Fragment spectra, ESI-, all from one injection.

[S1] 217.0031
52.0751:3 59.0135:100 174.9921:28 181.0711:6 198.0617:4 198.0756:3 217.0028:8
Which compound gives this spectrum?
Tentative formulas, best first: C4H11O6P2- 0.40; C5H5N4O4S- 0.12. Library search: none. The spectrum may be mixed. Retention time: 5.3 min. Energy setting: 35.

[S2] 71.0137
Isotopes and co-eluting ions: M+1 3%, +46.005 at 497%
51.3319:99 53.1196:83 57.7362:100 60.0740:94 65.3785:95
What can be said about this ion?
Composition C3H3O2-; not identified further. Possibly formed in the source. Some main peaks are unassigned, so the spectrum may be mixed. Retention time: 5.4 min. Energy setting: 35.

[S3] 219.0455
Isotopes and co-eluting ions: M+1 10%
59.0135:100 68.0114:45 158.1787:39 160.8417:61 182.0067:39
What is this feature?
Composition C6H14ClO6-; not identified further. What was isolated is the M+2 isotope of that ion. Retention time: 5.4 min. Energy setting: 35.

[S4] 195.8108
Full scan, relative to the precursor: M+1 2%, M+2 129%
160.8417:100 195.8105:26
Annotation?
Reads as inorganic or metal-containing ion. Retention time: 5.4 min. Energy setting: 35.

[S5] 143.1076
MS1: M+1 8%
59.0135:100[C2H3O2-] 143.1073:22[precursor]
What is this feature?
Likely formula C8H16O2 ([M-H]-, ion C8H15O2-). A better scan would help confirm this. Retention time: 5.4 min. Energy setting: 35.
Possible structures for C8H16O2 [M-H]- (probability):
Hexyl acetate, CCCCCCOC(C)=O (0.22)
not listed (0.78)

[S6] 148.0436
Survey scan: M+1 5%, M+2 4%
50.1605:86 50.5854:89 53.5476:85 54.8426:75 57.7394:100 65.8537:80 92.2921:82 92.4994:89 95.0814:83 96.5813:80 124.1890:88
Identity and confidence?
Ion formula probably C5H10NO2S-. A better scan would help confirm this. Some main peaks are unassigned, so the spectrum may be mixed. Retention time: 5.2 min. Energy setting: 35.

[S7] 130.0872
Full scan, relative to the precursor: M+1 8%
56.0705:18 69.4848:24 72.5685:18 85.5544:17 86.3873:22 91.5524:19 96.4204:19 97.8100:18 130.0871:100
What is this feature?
Ion formula probably C6H12NO2-. A better scan would help confirm this. Some main peaks are unassigned, so the spectrum may be mixed. Retention time: 5.4 min. Energy setting: 35.

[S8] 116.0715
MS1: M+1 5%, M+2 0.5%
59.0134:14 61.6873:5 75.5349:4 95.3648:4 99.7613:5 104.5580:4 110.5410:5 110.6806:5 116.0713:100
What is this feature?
Composition C5H10NO2-; not identified further. A better scan would help confirm this. Retention time: 5.4 min. Energy setting: 35.

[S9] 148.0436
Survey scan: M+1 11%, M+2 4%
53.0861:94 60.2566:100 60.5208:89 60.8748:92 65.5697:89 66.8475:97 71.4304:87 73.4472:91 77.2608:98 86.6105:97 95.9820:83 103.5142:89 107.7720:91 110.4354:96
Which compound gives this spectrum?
Ion formula probably C5H10NO2S-. A better scan would help confirm this. Some main peaks are unassigned, so the spectrum may be mixed. Retention time: 5.4 min. Energy setting: 35.

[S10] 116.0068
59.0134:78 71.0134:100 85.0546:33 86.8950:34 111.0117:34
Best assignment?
Ion formula probably C4H3O4-. What was isolated is the M+1 isotope of that ion. The spectrum may be mixed. Retention time: 5.4 min. Energy setting: 35.

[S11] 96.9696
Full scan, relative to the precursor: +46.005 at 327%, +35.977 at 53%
53.1143:19 60.9928:100[CHO3-] 76.4408:15
Best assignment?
Likely formula CH3ClO3 ([M-H]-, ion CH2ClO3-). A better scan would help confirm this. Retention time: 5.3 min. Energy setting: 35.
Possible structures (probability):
chloromethanetriol, OC(O)(O)Cl as [M-H]- (0.28)
Carbonic acid, O=C(O)O as [M+Cl]- (0.14)
not listed (0.58)

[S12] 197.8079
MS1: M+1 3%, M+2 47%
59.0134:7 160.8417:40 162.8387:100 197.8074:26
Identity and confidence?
Reads as inorganic or metal-containing ion. Retention time: 5.3 min. Energy setting: 35.

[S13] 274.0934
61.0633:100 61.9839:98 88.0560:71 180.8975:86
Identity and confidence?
Ion formula probably C11H16NO7-. A better scan would help confirm this. Some main peaks are unassigned, so the spectrum may be mixed. Retention time: 5.2 min. Energy setting: 35.

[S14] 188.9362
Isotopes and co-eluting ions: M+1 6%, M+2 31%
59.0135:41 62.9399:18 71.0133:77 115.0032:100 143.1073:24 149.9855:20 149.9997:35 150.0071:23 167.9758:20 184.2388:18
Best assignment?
Formula: undetermined. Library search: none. Retention time: 5.4 min. Energy setting: 35.

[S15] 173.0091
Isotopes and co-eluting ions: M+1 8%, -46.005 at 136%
52.6050:7 85.0291:100[C4H5O2-] 94.2776:6 96.2337:7 111.0082:9[C5H3O3-] 129.0190:9[C5H5O4-]
Which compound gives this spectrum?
Composition C6H5O6-; not identified further. Retention time: 5.4 min. Energy setting: 35.

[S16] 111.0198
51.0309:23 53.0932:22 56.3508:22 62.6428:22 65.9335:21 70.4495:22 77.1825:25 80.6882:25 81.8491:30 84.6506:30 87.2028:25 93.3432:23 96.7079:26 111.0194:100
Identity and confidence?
Ion formula probably C4H3N2O2-. A better scan would help confirm this. Some main peaks are unassigned, so the spectrum may be mixed. The spectrum may be mixed. Retention time: 5.3 min. Energy setting: 35.

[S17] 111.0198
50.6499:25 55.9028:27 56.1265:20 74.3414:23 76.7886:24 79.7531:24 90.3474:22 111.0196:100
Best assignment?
Ion formula probably C4H3N2O2-. A better scan would help confirm this. Some main peaks are unassigned, so the spectrum may be mixed. The spectrum may be mixed. Retention time: 5.4 min. Energy setting: 35.

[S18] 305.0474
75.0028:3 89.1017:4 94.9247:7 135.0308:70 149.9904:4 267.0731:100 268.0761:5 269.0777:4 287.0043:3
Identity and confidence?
Ion formula probably C10H12ClN4O5-. What was isolated is the M+2 isotope of that ion. Retention time: 5.2 min. Energy setting: 35.

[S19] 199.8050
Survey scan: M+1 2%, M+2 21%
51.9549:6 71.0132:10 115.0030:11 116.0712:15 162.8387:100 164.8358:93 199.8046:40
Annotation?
Reads as inorganic or metal-containing ion. Retention time: 5.4 min. Energy setting: 35.

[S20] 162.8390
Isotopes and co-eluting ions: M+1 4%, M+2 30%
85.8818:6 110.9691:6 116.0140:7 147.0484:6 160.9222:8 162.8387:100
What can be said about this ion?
Reads as inorganic or metal-containing ion. Retention time: 5.4 min. Energy setting: 35.

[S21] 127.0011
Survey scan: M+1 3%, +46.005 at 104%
53.9284:6 56.2291:6 58.8246:5 59.0135:100[C2H3O2- acetate or sugar cross-ring ion] 62.6265:5 66.7096:7 67.5707:6 80.3150:6 103.0838:7
What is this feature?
Likely Glyceric acid, O=C(O)C(O)CO (C3H6O4, [M+Na-2H]-). This ion alone may not settle the call. Retention time: 5.4 min. Energy setting: 35.

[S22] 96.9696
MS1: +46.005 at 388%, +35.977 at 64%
55.7267:13 59.3041:13 60.9928:100[CHO3-] 61.7483:13 65.1102:15 65.8397:13 68.6172:14 69.8858:13 78.9586:14[CClO2-] 84.2412:14
What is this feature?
Likely formula CH3ClO3 ([M-H]-, ion CH2ClO3-). Retention time: 5.4 min. Energy setting: 35.
Possible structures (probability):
chloromethanetriol, OC(O)(O)Cl as [M-H]- (0.34)
Carbonic acid, O=C(O)O as [M+Cl]- (0.17)
not listed (0.49)

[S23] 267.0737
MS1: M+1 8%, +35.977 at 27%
82.9106:6 83.9750:6 92.9275:8 108.0197:8[C4H2N3O-] 110.8987:11 117.0188:7[C4H5O4-] 135.0308:100[C5H3N4O-] 148.8893:8 157.1744:7 233.2846:6 244.7311:6 267.0729:22[precursor]
Best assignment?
Tentatively Inosine, O=c1nc[nH]c2c1ncn2C1OC(CO)C(O)C1O or a related isomer (C10H12N4O5, [M-H]-). Retention time: 5.3 min. Energy setting: 35.
Possible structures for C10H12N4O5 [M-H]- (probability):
Inosine, O=c1nc[nH]c2c1ncn2C1OC(CO)C(O)C1O (0.47)
Allopurinol riboside, OCC1OC(n2ncc3c(O)ncnc32)C(O)C1O (0.06)
O=c1ncn(C2OC(CO)C(O)C2O)c2nc[nH]c12 (0.05)
not listed (0.42)

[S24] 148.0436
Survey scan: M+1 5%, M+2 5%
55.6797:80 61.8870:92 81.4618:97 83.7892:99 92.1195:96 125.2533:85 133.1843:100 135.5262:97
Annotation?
Ion formula probably C5H10NO2S-. A better scan would help confirm this. Some main peaks are unassigned, so the spectrum may be mixed. Retention time: 5.3 min. Energy setting: 35.

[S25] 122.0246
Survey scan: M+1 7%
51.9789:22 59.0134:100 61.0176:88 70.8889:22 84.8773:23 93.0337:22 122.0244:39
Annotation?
Ion formula probably C6H4NO2-. A better scan would help confirm this. Retention time: 5.3 min. Energy setting: 35.

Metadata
Species: Vibrio cholerae
Instrument: Thermo Fusion Orbitrap
Material: bacterial cells
Method: hilic neg
Strain: N16961 background
Run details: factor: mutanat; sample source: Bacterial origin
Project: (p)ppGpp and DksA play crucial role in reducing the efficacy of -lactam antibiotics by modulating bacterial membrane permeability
